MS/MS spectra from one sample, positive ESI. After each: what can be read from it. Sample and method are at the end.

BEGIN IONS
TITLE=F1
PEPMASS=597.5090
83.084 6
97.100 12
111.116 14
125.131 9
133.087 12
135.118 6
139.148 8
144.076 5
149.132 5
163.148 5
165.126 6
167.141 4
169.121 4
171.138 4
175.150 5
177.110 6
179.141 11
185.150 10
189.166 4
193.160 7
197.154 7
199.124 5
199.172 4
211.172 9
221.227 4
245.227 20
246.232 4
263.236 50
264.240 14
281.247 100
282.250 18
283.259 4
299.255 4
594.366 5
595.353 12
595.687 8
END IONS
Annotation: Best ion formula, uncertain: C36H69O6+. Another ion of the same compound would help confirm this. Eluted at 6.1 min.
Peaks:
- m/z 281.247 C18H33O2+
- m/z 263.236 C18H31O+
- m/z 171.138 C10H19O2+
- m/z 169.121 C10H17O2+
- m/z 165.126 C11H17O+
- m/z 163.148 C12H19+
- m/z 149.132 C11H17+
- m/z 139.148 C10H19+
- m/z 125.131 C9H17+
- m/z 111.116 C8H15+
- m/z 97.100 C7H13+

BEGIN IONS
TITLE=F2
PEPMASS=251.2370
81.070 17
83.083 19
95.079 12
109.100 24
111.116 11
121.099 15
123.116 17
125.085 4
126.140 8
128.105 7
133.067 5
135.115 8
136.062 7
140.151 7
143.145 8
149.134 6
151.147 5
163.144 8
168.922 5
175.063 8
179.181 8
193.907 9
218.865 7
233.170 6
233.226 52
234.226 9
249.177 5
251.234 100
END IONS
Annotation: Neutral losses: H2O to 233.226. Eluted at 6.1 min.

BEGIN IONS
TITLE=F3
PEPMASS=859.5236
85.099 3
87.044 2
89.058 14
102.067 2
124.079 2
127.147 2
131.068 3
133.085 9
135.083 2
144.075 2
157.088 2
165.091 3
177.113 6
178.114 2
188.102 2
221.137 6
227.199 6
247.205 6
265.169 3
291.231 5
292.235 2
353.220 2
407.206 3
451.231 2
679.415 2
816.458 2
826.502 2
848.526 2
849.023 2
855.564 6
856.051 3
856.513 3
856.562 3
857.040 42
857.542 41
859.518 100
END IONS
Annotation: Small ions: 165.091 C10H13O2+, 87.044 C4H7O2+. Eluted at 6.1 min.

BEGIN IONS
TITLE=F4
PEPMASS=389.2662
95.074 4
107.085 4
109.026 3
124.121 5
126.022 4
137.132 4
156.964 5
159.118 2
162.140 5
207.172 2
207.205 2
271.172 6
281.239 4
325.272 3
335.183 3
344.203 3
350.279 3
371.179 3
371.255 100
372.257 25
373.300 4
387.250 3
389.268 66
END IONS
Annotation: Neutral losses: H2O to 371.255. Formula candidates: C22H38NaO4+ 0.89. Top candidate: [M+Na]+ of C22H38O4. Eluted at 6.5 min.

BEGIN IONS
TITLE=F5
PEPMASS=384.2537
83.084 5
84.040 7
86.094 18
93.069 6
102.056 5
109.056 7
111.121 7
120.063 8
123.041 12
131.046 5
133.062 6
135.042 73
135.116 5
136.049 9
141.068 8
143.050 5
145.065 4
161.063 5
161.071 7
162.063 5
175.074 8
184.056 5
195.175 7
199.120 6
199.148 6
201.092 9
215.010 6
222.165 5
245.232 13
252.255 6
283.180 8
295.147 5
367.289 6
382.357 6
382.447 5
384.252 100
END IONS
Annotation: Composition C24H34NO3+; not identified further. Much of the strong signal is not assigned to this ion. Eluted at 6.7 min.

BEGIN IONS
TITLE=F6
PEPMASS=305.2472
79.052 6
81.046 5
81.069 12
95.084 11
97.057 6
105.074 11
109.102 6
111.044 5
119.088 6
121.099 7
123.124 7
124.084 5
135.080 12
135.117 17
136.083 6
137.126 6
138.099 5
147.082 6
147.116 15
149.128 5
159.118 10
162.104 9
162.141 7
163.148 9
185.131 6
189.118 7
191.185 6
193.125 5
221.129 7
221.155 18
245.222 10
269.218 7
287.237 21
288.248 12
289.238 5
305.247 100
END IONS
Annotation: Composition C20H33O2+; not identified further. Eluted at 7.2 min.

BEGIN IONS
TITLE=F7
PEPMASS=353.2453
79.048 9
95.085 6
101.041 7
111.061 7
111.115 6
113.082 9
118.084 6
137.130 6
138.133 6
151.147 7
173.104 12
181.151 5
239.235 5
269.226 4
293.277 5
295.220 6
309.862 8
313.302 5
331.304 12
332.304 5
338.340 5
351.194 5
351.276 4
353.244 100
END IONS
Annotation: Composition C22H34NaO2+; not identified further. Another ion of the same compound would help confirm this. Eluted at 7.3 min.

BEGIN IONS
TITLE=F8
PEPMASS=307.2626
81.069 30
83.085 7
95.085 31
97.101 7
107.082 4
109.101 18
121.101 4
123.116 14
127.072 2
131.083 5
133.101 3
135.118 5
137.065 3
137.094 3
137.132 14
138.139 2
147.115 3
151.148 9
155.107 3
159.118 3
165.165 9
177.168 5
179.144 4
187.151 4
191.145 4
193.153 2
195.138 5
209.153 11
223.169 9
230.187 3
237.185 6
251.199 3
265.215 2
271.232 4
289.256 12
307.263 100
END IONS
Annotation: Ion C20H35O2+, likely [M+H]+ of C20H34O2; structure open. Eluted at 7.4 min.
Peaks:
- m/z 307.263 precursor
- m/z 265.215 C17H29O2+ (loss of C3H6)
- m/z 251.199 C16H27O2+ (loss of C4H8)
- m/z 223.169 C14H23O2+ (loss of C6H12)
- m/z 209.153 C13H21O2+ (loss of C7H14)
- m/z 195.138 C12H19O2+
- m/z 155.107 C9H15O2+
- m/z 151.148 C11H19+
- m/z 137.132 C10H17+
- m/z 133.101 C10H13+
- m/z 123.116 C9H15+
- m/z 121.101 C9H13+
- m/z 109.101 C8H13+
- m/z 97.101 C7H13+
- m/z 95.085 C7H11+
- m/z 83.085 C6H11+
- m/z 81.069 C6H9+

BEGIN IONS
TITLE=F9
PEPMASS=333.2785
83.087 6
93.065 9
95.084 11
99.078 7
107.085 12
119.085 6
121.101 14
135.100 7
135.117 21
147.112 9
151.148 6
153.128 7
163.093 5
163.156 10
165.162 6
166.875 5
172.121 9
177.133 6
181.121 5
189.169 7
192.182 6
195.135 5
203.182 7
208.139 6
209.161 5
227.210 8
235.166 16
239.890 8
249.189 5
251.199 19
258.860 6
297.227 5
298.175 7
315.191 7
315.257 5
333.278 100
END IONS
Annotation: Best ion formula, uncertain: C22H37O2+. Eluted at 7.6 min.

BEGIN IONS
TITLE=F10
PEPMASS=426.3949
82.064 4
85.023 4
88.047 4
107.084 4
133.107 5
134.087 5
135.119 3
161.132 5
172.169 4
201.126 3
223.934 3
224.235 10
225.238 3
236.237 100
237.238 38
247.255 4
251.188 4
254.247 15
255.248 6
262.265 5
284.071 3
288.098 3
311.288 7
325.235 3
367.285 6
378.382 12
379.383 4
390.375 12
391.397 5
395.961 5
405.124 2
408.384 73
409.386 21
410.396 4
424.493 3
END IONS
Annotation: Best ion formula, uncertain: C26H52NO3+. Eluted at 7.7 min.

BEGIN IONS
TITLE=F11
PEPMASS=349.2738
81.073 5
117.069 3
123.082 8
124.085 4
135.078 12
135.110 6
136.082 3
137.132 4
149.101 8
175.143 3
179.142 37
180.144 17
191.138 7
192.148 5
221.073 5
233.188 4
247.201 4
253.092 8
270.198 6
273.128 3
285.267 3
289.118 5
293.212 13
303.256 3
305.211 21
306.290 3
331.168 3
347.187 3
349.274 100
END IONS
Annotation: Best ion formula, uncertain: C22H37O3+. Eluted at 7.7 min.

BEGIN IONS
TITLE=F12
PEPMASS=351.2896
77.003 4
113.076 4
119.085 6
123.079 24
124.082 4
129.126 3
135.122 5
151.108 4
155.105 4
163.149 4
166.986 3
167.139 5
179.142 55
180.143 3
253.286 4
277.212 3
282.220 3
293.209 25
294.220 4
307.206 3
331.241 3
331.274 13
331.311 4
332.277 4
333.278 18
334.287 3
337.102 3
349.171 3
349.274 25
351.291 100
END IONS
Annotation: Neutral losses: H2O to 333.278. Small ions: 119.085 C9H11+. Eluted at 7.8 min.

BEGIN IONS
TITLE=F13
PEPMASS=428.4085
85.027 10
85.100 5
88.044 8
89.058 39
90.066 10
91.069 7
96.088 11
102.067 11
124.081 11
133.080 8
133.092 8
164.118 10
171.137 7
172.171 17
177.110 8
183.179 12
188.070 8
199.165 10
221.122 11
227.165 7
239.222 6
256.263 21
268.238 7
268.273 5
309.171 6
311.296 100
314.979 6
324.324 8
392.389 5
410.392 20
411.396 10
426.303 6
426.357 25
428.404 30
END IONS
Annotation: Best ion formula, uncertain: C26H54NO3+. A better scan would help confirm this. Eluted at 7.9 min.

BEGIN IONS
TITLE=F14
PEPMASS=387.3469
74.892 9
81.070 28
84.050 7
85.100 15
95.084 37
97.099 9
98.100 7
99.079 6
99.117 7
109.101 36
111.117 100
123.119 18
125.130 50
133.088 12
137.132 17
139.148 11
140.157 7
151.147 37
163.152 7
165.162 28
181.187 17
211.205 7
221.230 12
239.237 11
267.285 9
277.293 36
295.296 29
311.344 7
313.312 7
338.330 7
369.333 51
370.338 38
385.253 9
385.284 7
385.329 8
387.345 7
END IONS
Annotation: Small ions: 139.148 C10H19+, 137.132 C10H17+, 111.117 C8H15+, 109.101 C8H13+, 81.070 C6H9+. Eluted at 8.0 min.

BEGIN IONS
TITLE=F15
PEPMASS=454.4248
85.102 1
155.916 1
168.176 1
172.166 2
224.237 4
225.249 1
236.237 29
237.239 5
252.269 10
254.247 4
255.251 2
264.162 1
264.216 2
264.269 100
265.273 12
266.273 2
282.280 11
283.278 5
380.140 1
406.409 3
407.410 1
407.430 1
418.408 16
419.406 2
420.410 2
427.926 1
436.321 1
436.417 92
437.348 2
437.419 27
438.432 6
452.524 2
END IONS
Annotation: Composition C28H56NO3+; not identified further. A better scan would help confirm this. Eluted at 8.2 min.

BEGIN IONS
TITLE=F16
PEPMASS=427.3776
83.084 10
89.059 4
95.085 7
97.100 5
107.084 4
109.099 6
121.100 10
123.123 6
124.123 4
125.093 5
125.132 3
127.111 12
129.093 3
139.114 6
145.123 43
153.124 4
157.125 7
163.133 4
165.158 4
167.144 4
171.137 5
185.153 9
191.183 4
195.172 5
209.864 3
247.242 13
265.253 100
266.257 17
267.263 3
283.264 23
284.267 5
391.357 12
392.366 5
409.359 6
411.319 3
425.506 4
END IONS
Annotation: Best ion formula, uncertain: C26H51O4+. A better scan would help confirm this. Eluted at 8.7 min.

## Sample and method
Organism or sample type: Homo sapiens
MS platform: maXis impact HD
Run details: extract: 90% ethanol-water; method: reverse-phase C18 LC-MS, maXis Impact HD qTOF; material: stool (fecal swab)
Data set: American Gut Phase 1 - Metabolomics
